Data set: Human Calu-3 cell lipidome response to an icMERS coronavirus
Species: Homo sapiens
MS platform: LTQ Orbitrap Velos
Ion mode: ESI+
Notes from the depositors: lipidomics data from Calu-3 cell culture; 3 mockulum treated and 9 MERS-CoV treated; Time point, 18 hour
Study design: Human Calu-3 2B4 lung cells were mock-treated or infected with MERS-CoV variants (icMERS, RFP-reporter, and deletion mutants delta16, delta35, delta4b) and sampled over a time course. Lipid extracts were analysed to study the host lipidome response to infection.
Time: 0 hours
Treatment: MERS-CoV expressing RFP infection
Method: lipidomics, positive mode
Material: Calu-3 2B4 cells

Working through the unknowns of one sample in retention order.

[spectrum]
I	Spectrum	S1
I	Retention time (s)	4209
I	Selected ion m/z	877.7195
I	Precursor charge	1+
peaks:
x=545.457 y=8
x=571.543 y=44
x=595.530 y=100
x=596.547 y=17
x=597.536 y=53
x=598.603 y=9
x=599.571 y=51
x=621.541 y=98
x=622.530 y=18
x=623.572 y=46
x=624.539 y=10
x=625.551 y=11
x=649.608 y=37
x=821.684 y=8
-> Likely formula C55H98O6 ([M+Na]+, ion C55H98NaO6+). A better scan would help confirm this.

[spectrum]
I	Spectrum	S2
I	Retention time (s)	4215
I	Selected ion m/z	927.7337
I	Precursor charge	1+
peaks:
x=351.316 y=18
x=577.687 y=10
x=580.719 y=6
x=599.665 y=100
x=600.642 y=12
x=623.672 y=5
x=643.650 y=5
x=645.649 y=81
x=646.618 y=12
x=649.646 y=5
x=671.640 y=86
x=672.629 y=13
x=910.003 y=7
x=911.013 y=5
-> Composition C59H100NaO6+; not identified further. A better scan would help confirm this.

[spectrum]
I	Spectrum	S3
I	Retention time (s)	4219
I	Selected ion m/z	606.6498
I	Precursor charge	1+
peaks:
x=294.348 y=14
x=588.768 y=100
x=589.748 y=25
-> Reads as inorganic or metal-containing ion. A better scan would help confirm this.

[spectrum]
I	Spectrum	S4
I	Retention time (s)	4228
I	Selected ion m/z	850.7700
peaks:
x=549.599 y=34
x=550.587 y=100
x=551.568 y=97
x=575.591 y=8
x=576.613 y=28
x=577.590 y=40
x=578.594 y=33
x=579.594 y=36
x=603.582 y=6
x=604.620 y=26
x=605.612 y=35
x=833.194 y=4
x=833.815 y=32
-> Best ion formula, uncertain: C53H102NO6+. What was isolated is the M+2 isotope of that ion.

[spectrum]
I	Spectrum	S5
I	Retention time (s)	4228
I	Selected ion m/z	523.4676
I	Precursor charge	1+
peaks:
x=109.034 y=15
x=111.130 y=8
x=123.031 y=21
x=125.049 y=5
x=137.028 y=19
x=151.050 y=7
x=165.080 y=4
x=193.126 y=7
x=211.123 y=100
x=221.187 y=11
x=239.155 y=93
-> Composition C33H63O4+; not identified further. A better scan would help confirm this.

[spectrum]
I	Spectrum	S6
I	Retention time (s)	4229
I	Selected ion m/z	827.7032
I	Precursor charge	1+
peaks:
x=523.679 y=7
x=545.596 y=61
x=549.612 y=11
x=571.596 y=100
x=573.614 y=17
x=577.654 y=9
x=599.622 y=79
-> Composition C51H96NaO6+; not identified further. A better scan would help confirm this.

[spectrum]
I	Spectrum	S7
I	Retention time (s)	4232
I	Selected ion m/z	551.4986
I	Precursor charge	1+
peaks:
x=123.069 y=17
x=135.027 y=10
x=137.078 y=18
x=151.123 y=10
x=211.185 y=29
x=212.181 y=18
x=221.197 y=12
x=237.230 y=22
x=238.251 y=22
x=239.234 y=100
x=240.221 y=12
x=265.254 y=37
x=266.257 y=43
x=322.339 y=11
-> Best ion formula, uncertain: C35H67O4+. A better scan would help confirm this.

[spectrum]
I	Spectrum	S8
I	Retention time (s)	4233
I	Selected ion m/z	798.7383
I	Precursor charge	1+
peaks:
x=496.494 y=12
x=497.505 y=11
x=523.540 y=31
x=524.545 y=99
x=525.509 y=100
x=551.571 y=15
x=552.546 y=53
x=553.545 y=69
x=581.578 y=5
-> Best ion formula, uncertain: C49H98NO6+. What was isolated is the M+2 isotope of that ion.

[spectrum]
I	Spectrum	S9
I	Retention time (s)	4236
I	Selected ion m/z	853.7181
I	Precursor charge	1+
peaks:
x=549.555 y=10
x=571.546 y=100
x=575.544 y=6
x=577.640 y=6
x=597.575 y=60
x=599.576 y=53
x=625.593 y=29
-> Composition C53H98NaO6+; not identified further. A better scan would help confirm this.

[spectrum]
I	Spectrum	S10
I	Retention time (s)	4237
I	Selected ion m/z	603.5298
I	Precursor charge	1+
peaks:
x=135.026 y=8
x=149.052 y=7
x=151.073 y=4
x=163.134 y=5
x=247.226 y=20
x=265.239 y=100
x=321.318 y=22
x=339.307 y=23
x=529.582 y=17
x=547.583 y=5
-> Best ion formula, uncertain: C39H71O4+.

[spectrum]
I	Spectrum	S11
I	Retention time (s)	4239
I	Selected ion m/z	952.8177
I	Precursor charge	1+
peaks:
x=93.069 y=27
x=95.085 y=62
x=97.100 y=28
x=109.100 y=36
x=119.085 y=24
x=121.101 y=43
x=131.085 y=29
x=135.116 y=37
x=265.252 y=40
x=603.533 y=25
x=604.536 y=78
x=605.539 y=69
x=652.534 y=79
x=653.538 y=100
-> Composition C61H108NO6+; not identified further. Likely class: Glycerolipids. What was isolated is the M+2 isotope of that ion.

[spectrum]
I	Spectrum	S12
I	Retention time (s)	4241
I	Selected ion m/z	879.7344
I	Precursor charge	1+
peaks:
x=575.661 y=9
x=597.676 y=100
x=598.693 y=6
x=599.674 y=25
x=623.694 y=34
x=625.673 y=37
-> Composition C55H100NaO6+; not identified further. A better scan would help confirm this.

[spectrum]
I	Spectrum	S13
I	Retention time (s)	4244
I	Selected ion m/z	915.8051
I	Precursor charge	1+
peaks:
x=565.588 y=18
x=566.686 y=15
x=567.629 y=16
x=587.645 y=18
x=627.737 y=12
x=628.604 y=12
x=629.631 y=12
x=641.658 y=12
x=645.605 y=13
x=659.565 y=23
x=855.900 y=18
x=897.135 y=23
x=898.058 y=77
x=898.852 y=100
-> Best ion formula, uncertain: C57H107N2O6+. This ion alone may not settle the call.

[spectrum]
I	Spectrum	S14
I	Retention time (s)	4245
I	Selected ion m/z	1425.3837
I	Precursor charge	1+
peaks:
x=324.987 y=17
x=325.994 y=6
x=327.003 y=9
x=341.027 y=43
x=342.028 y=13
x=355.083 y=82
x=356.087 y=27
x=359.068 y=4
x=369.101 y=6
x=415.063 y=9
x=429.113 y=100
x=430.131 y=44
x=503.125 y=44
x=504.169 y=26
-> Reads as siloxane background ion. A better scan would help confirm this.

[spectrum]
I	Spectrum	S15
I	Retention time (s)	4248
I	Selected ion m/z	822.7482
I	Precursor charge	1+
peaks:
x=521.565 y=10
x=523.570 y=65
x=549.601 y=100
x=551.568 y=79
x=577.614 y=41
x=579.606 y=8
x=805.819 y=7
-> Best ion formula, uncertain: C51H100NO6+. A better scan would help confirm this.

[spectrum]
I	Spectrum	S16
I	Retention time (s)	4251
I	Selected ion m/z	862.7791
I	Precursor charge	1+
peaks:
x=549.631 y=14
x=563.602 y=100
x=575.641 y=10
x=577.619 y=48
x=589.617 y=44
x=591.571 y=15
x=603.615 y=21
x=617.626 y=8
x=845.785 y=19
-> Main product ions: 591.571 C39H75O3+, 549.631 C39H81+. Best ion formula, uncertain: C54H104NO6+.

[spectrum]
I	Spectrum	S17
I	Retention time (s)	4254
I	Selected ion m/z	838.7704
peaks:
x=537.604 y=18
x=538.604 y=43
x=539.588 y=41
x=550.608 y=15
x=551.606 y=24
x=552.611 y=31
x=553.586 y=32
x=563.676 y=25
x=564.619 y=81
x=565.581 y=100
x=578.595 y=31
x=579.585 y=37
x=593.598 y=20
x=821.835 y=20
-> Best ion formula, uncertain: C52H102NO6+. What was isolated is the M+2 isotope of that ion.

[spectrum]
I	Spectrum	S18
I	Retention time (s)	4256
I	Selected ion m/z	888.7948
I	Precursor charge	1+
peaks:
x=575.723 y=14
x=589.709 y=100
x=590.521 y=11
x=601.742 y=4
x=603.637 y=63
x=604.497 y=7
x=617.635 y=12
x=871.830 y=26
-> Best ion formula, uncertain: C56H106NO6+. A better scan would help confirm this.

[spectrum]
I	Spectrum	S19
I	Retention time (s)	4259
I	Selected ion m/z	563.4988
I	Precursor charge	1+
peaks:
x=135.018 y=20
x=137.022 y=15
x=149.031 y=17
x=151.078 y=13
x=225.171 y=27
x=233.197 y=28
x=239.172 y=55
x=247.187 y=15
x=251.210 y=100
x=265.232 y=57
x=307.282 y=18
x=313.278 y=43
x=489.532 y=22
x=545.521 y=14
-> Composition C36H67O4+; not identified further. A better scan would help confirm this.

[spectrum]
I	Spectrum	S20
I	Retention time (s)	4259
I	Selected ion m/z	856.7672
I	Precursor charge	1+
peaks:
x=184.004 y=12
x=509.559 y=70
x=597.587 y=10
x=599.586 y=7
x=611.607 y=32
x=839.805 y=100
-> Best ion formula, uncertain: C55H102NO5+. A better scan would help confirm this. Some main peaks are unassigned, so the spectrum may be mixed.

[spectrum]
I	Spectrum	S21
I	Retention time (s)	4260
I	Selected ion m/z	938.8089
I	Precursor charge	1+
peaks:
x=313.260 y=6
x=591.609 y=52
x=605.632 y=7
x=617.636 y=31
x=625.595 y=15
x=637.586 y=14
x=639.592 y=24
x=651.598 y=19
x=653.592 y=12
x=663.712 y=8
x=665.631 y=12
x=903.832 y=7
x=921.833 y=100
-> Best ion formula, uncertain: C60H108NO6+.

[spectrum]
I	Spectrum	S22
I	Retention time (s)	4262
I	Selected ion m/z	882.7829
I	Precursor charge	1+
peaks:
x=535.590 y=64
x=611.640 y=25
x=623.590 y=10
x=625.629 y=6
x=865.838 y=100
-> Best ion formula, uncertain: C57H104NO5+. A better scan would help confirm this.

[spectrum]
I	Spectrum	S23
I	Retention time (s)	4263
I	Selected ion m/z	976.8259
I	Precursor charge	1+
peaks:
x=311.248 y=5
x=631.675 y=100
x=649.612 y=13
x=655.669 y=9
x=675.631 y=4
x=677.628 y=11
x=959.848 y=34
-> Main product ions: 649.612 C42H81O4+, 631.675 C44H87O+. Composition C63H110NO6+; not identified further.

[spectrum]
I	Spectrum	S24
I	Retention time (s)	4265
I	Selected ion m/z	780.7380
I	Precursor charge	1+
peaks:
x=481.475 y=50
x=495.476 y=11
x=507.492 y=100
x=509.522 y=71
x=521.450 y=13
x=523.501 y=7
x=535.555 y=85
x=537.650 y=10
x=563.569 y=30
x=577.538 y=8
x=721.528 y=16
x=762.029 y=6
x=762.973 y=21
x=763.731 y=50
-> Best ion formula, uncertain: C49H98NO5+. Some main peaks are unassigned, so the spectrum may be mixed.

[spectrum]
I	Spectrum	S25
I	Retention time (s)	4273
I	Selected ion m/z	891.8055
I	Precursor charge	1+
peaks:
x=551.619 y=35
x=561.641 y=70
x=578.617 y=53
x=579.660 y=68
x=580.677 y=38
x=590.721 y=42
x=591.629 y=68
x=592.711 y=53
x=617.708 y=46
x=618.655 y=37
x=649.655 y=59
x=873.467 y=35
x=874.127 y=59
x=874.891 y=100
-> Best ion formula, uncertain: C55H107N2O6+. This ion alone may not settle the call.

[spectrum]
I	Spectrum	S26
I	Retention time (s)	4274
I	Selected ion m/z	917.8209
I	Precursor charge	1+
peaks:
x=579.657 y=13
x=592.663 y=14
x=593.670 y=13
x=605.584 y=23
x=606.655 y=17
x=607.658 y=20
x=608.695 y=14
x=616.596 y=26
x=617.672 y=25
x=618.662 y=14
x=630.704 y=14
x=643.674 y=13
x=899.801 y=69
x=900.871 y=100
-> Best ion formula, uncertain: C57H109N2O6+. A better scan would help confirm this.

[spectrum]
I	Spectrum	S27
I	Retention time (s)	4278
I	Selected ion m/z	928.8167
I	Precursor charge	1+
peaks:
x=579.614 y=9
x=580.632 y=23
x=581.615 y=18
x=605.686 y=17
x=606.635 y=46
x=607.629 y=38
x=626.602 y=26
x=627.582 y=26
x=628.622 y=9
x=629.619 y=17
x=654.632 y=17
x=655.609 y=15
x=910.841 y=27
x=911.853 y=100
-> Composition C59H108NO6+; not identified further. What was isolated is the M+2 isotope of that ion.

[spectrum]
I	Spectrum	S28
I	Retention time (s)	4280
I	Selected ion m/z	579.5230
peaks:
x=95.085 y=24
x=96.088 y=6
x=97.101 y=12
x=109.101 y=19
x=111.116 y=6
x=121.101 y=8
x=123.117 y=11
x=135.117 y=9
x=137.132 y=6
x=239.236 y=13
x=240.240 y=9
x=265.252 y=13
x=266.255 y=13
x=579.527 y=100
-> Low-mass fragments fit 109.101 C8H13+, 97.101 C7H13+, 95.085 C7H11+.

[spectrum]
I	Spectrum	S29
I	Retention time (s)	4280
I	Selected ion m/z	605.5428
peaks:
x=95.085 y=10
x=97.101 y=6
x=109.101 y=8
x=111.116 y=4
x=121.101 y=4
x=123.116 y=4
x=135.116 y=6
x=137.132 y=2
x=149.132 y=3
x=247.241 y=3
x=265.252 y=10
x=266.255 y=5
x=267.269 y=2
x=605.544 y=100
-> Low-mass fragments fit 109.101 C8H13+, 97.101 C7H13+, 95.085 C7H11+.
